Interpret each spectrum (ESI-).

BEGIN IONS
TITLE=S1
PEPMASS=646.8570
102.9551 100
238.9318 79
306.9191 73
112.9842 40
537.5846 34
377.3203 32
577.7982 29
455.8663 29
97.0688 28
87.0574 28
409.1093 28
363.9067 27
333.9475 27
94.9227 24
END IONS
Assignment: Likely inorganic or metal-containing ion. Confidence 0.65. RT 1185 s. Energy setting: 25.

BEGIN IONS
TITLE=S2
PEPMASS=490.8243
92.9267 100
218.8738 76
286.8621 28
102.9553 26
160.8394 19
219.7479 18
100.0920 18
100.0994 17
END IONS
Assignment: Likely inorganic or metal-containing ion. Confidence 0.80. RT 1183 s. Energy setting: 25.

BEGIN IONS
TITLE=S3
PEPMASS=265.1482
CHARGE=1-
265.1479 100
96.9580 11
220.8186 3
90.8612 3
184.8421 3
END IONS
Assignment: Tentative composition C12H25O4S-. RT 1187 s. Energy setting: 25.

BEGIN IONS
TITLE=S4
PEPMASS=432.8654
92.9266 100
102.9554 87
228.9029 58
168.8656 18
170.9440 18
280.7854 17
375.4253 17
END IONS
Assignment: Likely inorganic or metal-containing ion. Confidence 0.80. RT 1198 s. Energy setting: 25.

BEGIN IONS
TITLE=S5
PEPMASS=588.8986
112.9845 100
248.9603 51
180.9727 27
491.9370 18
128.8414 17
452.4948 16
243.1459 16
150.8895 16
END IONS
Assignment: Likely inorganic or metal-containing ion. Confidence 0.80. RT 1200 s. Energy setting: 25.

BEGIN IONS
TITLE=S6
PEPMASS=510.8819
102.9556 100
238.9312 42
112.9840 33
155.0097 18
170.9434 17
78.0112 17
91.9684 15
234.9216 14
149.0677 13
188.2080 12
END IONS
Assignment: Likely inorganic or metal-containing ion. Confidence 0.80. RT 1181 s. Energy setting: 25.

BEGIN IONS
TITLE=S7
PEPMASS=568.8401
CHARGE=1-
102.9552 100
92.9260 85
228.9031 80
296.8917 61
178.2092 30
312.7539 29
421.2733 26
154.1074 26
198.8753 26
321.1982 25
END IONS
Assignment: Likely inorganic or metal-containing ion. Confidence 0.80. RT 1179 s. Energy setting: 25.

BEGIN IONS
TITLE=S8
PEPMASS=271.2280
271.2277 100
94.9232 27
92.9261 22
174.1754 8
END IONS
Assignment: Tentative composition C16H31O3-. The spectrum may be mixed. RT 1196 s. Energy setting: 25.

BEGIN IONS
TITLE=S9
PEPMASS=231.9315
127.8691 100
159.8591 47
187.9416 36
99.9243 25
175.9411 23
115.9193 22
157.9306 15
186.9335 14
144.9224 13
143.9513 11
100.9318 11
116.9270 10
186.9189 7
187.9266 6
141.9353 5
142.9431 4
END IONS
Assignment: Likely inorganic or metal-containing ion. Confidence 0.80. RT 1191 s. Energy setting: 25.

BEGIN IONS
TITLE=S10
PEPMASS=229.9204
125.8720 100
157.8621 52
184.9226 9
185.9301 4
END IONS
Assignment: Likely inorganic or metal-containing ion. Confidence 0.80. RT 1199 s. Energy setting: 25.

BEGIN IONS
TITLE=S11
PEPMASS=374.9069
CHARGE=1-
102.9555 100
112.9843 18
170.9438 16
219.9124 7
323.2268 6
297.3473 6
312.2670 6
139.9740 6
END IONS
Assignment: Reads as salt cluster ion (C5H5O10ClNa5-). Confidence 0.97. RT 1195 s. Energy setting: 25.

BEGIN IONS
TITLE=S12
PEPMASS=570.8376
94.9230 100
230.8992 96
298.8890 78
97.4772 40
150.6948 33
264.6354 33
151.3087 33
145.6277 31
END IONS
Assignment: Likely inorganic or metal-containing ion. Confidence 0.80. RT 1201 s. Energy setting: 25.

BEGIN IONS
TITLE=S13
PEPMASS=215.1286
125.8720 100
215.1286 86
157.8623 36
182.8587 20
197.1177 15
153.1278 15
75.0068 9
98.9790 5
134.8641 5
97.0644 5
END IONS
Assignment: Ion C11H19O4-, likely [M-H]- of C11H20O4; structure open. RT 1179 s. Energy setting: 25.

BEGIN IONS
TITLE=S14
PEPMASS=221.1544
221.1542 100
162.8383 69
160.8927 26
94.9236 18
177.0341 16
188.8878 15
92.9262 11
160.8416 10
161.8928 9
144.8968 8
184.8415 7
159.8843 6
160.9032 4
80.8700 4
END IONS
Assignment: Tentative composition C14H21O2-. May be an in-source fragment. Much of the strong signal is not assigned to this ion. RT 1180 s. Energy setting: 25.

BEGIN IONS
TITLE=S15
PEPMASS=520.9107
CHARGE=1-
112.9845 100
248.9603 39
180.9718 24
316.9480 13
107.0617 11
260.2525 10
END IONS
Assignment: Likely inorganic or metal-containing ion. Confidence 0.80. RT 1183 s. Energy setting: 25.

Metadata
Organism or sample type: Homo sapiens
MS platform: Thermo Q Exactive Orbitrap
Run details: a blank or control run
Medium: DMEM with 10% fetal bovine serum
Method: negative ion mode
Material: renal cancer cells
Genotype: control shRNA (shNC)
Extract: methanol-chloroform lipid extraction
Strain: RCC4
Title: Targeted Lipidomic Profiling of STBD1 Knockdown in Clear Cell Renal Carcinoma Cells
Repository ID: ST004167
